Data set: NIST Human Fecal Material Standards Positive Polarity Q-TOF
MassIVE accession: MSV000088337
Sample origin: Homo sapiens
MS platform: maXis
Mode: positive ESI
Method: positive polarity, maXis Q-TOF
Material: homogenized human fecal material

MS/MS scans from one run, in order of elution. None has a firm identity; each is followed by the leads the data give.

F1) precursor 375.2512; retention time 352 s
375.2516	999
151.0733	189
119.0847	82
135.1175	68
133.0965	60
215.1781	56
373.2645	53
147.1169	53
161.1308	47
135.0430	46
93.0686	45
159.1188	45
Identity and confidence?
Fragments with one fitting formula: 161.1308 C12H17+, 119.0847 C9H11+, 93.0686 C7H9+.

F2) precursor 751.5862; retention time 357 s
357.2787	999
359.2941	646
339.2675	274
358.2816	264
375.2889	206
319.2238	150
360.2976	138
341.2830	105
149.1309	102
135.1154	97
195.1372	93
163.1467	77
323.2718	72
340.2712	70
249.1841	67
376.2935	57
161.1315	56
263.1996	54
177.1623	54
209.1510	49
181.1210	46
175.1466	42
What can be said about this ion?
Tentative composition C48H79O6+.

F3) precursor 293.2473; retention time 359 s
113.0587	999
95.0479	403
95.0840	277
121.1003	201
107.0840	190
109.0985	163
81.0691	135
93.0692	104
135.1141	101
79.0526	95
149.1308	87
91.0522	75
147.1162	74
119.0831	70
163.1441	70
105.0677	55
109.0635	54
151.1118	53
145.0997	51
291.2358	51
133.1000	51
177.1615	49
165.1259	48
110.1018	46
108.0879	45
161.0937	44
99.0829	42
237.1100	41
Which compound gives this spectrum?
Likely formula C19H32O2 ([M+H]+, ion C19H33O2+). (p = 0.72).
Peak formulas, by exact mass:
- m/z 79.0526 C6H7+
- m/z 81.0691 C6H9+
- m/z 91.0522 C7H7+
- m/z 93.0692 C7H9+
- m/z 95.0479 C6H7O+ loss of C13H26O
- m/z 95.0840 C7H11+ loss of C12H22O2
- m/z 107.0840 C8H11+ loss of C11H22O2
- m/z 109.0635 C7H9O+ loss of C12H24O
- m/z 113.0587 C6H9O2+ loss of C13H24
- m/z 121.1003 C9H13+ loss of C10H20O2
- m/z 133.1000 C10H13+ loss of C9H20O2
- m/z 145.0997 C11H13+ loss of C8H20O2
- m/z 147.1162 C11H15+ loss of C8H18O2
- m/z 149.1308 C11H17+ loss of C8H16O2
- m/z 161.0937 C11H13O+ loss of C8H20O
- m/z 165.1259 C11H17O+ loss of C8H16O
- m/z 177.1615 C13H21+ loss of C6H12O2

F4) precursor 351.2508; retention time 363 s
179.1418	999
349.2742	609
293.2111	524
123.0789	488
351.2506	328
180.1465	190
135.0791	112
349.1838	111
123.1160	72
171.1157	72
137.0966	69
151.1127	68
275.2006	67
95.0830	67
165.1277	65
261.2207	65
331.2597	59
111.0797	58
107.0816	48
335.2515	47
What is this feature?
Fragments with one fitting formula: 123.1160 C9H15+.

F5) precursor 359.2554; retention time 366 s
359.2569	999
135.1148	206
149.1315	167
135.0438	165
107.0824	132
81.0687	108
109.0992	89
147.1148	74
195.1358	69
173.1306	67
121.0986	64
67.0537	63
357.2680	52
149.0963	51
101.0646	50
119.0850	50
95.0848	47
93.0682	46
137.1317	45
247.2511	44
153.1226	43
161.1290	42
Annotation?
Fragments with one fitting formula: 173.1306 C13H17+, 149.1315 C11H17+, 137.1317 C10H17+, 119.0850 C9H11+, 95.0848 C7H11+, 81.0687 C6H9+, 67.0537 C5H7+. Tentative formulas, best first: C21H36NaO3+ (84% of fragment height).

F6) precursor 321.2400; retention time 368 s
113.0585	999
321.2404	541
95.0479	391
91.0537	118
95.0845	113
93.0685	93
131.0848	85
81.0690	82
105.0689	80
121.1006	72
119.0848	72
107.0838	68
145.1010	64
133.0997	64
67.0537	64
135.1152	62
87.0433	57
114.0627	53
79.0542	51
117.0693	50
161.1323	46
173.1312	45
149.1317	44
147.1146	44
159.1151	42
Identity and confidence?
Tentative formulas, best first: C20H33O3+ (93% of fragment height); C18H34NaO3+ (93% of fragment height). If C20H33O3+: assigned ions: 173.1312 C13H17+, 159.1151 C12H15+, 149.1317 C11H17+, 147.1146 C11H15+, 145.1010 C11H13+, 135.1152 C10H15+, 133.0997 C10H13+, 131.0848 C10H11+, 121.1006 C9H13+, 119.0848 C9H11+, 117.0693 C9H9+, 113.0585 C6H9O2+, 107.0838 C8H11+, 105.0689 C8H9+, 95.0845 C7H11+, 95.0479 C6H7O+, 93.0685 C7H9+, 91.0537 C7H7+, 87.0433 C4H7O2+, 81.0690 C6H9+, 79.0542 C6H7+, 67.0537 C5H7+.

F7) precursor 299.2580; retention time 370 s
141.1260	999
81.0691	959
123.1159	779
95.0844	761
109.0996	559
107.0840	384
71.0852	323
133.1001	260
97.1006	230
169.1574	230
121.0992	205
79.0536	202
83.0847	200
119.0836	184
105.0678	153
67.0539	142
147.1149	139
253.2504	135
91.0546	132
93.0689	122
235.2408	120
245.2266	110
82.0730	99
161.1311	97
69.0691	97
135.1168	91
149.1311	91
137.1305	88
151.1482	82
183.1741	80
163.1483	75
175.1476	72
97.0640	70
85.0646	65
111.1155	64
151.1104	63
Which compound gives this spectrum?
[M+H]+ of C18H34O3; best candidate, uncertain: 10-Oxooctadecanoic acid, CCCCCCCCC(=O)CCCCCCCCC(=O)O. Class: Fatty Acyls. (p = 0.65).
Structure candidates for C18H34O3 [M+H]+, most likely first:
- 10-Oxooctadecanoic acid, CCCCCCCCC(=O)CCCCCCCCC(=O)O, p=0.65
- none of these, p=0.35
Peak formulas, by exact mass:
- m/z 67.0539 C5H7+
- m/z 69.0691 C5H9+
- m/z 71.0852 C5H11+
- m/z 79.0536 C6H7+
- m/z 81.0691 C6H9+
- m/z 83.0847 C6H11+
- m/z 85.0646 C5H9O+
- m/z 91.0546 C7H7+
- m/z 93.0689 C7H9+
- m/z 95.0844 C7H11+
- m/z 97.0640 C6H9O+
- m/z 97.1006 C7H13+
- m/z 105.0678 C8H9+ loss of C10H26O3
- m/z 107.0840 C8H11+ loss of C10H24O3
- m/z 109.0996 C8H13+ loss of C10H22O3
- m/z 111.1155 C8H15+ loss of C10H20O3
- m/z 119.0836 C9H11+ loss of C9H24O3
- m/z 121.0992 C9H13+ loss of C9H22O3
- m/z 123.1159 C9H15+ loss of C9H20O3
- m/z 133.1001 C10H13+ loss of C8H22O3
- m/z 135.1168 C10H15+ loss of C8H20O3
- m/z 137.1305 C10H17+ loss of C8H18O3
- m/z 141.1260 C9H17O+ loss of C9H18O2
- m/z 147.1149 C11H15+ loss of C7H20O3
- m/z 149.1311 C11H17+ loss of C7H18O3
- m/z 151.1104 C10H15O+ loss of C8H20O2
- m/z 161.1311 C12H17+ loss of C6H18O3
- m/z 169.1574 C11H21O+ loss of C7H14O2
- m/z 235.2408 C17H31+ loss of CH2O2 + H2O
- m/z 253.2504 C17H33O+ loss of CH2O2

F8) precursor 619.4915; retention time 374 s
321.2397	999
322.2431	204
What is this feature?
Tentative composition C36H68NaO6+. (p = 0.82).
Peak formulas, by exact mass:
- m/z 321.2397 C20H33O3+

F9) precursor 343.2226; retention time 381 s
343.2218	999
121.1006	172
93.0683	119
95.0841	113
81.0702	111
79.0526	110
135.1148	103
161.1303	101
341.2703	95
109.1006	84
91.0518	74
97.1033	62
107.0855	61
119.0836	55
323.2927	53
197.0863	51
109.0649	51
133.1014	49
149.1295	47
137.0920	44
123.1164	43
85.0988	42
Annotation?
Tentative composition C20H32NaO3+. This ion alone may not settle the call. (p = 0.55).
Peak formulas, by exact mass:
- m/z 79.0526 C6H7+
- m/z 81.0702 C6H9+
- m/z 93.0683 C7H9+
- m/z 95.0841 C7H11+
- m/z 107.0855 C8H11+
- m/z 109.0649 C7H9O+
- m/z 109.1006 C8H13+
- m/z 119.0836 C9H11+
- m/z 121.1006 C9H13+
- m/z 123.1164 C9H15+
- m/z 135.1148 C10H15+
- m/z 137.0920 C7H14NaO+
- m/z 161.1303 C12H17+ loss of C8H15NaO3
- m/z 343.2218 C20H32NaO3+ (precursor)

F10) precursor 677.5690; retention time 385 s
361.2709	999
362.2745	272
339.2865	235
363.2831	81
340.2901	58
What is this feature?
Tentative composition C42H77O6+. This ion alone may not settle the call. (p = 0.78).
Peak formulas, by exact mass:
- m/z 339.2865 C21H39O3+
- m/z 361.2709 C23H37O3+

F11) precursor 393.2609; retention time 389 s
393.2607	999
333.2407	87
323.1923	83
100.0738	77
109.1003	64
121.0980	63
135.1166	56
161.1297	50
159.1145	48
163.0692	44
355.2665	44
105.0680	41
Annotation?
Tentative composition C21H38NaO5+. A better scan would help confirm this. (p = 0.71).
Structure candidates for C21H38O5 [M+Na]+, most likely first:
- CCCCCCCCCCCCCCC1C(=O)OC(CO)C1OC(C)=O, p=0.06
- 1,4r-diacetoxy-2r-hydroxy-n-heptadeca-16-ene, C=CCCCCCCCCCCCC(CC(O)COC(C)=O)OC(C)=O, p=0.05
- CCCC1OC(CCCCCCCC(OC(C)=O)C(=O)OC)C(C)C1C (in silico), p=0.03
- 1,2r-diacetoxy-4r-hydroxy-n-heptadeca-16-ene, C=CCCCCCCCCCCCC(O)CC(COC(C)=O)OC(C)=O, p=0.03
- none of these, p=0.83
Peak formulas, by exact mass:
- m/z 105.0680 C8H9+
- m/z 109.1003 C8H13+
- m/z 135.1166 C10H15+
- m/z 159.1145 C12H15+
- m/z 333.2407 C21H33O3+ loss of H5NaO2
- m/z 393.2607 C21H38NaO5+ (precursor)

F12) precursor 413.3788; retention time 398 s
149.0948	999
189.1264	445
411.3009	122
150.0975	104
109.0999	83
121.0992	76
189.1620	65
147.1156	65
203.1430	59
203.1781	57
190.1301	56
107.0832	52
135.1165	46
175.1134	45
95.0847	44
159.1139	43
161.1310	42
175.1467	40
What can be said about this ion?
[M+H-H2O]+ of C29H50O2; a weak lead is alpha-Tocopherol, Cc1c(C)c2c(c(C)c1O)CCC(C)(CCCC(C)CCCC(C)CCCC(C)C)O2 or something close to it. A better scan would help confirm this. (p = 0.55).
Structure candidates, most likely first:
- alpha-Tocopherol, Cc1c(C)c2c(c(C)c1O)CCC(C)(CCCC(C)CCCC(C)CCCC(C)C)O2 as [M+H-H2O]+, p=0.39
- 2,5,7,8-tetramethyl-2-(4,8,12-trimethyltridecyl)chromene, Cc1cc(C)c2c(c1C)OC(C)(CCCC(C)CCCC(C)CCCC(C)C)C=C2 as [M+H]+ (in silico), p=0.03
- none of these, p=0.58
Peak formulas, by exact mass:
- m/z 95.0847 C7H11+
- m/z 109.0999 C8H13+
- m/z 121.0992 C9H13+
- m/z 135.1165 C10H15+
- m/z 147.1156 C11H15+
- m/z 149.0948 C10H13O+
- m/z 161.1310 C12H17+
- m/z 175.1467 C13H19+
- m/z 189.1264 C13H17O+
- m/z 189.1620 C14H21+
- m/z 203.1781 C15H23+

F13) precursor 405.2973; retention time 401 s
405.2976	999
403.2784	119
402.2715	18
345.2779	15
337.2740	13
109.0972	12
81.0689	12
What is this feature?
Fragments with one fitting formula: 81.0689 C6H9+. Tentative formulas, best first: C25H41O4+ (76% of fragment height).

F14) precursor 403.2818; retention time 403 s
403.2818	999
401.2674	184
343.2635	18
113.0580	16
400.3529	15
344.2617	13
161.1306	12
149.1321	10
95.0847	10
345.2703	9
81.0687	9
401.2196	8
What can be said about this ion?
Fragments with one fitting formula: 161.1306 C12H17+, 149.1321 C11H17+, 95.0847 C7H11+. Tentative formulas, best first: C25H39O4+ (63% of fragment height).

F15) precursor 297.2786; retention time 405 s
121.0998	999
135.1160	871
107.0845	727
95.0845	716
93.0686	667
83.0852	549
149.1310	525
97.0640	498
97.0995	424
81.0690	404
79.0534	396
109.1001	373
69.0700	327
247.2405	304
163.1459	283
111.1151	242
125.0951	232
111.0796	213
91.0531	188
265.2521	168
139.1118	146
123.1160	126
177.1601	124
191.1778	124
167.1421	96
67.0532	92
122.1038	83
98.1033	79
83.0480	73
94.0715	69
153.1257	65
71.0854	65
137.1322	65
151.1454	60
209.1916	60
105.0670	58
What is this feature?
A weak lead: FA 18:1 methyl ester, C19H36O2, [M+H]+. (p = 0.55).
Peak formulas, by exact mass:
- m/z 67.0532 C5H7+
- m/z 69.0700 C5H9+
- m/z 71.0854 C5H11+
- m/z 79.0534 C6H7+
- m/z 81.0690 C6H9+
- m/z 83.0480 C5H7O+
- m/z 83.0852 C6H11+
- m/z 91.0531 C7H7+
- m/z 93.0686 C7H9+
- m/z 95.0845 C7H11+
- m/z 97.0640 C6H9O+
- m/z 97.0995 C7H13+
- m/z 107.0845 C8H11+ loss of C11H26O2
- m/z 109.1001 C8H13+ loss of C11H24O2
- m/z 111.0796 C7H11O+ loss of C12H26O
- m/z 111.1151 C8H15+ loss of C11H22O2
- m/z 121.0998 C9H13+ loss of C10H24O2
- m/z 123.1160 C9H15+ loss of C10H22O2
- m/z 125.0951 C8H13O+ loss of C11H24O
- m/z 135.1160 C10H15+ loss of C9H22O2
- m/z 137.1322 C10H17+ loss of C9H20O2
- m/z 149.1310 C11H17+ loss of C8H20O2
- m/z 153.1257 C10H17O+ loss of C9H20O
- m/z 163.1459 C12H19+ loss of C7H18O2
- m/z 167.1421 C11H19O+ loss of C8H18O
- m/z 247.2405 C18H31+ loss of CH6O2
- m/z 265.2521 C18H33O+ loss of CH4O

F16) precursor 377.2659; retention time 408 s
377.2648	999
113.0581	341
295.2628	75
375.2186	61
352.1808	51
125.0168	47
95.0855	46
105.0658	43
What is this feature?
Tentative composition C21H38NaO4+. (p = 0.56).
Structure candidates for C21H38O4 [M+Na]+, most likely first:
- CCCCCCC=CCCCCCCCC(=O)CC(O)COC(C)=O (in silico), p=0.13
- none of these, p=0.87
Peak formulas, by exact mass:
- m/z 95.0855 C7H11+
- m/z 113.0581 C6H9O2+
- m/z 377.2648 C21H38NaO4+ (precursor)
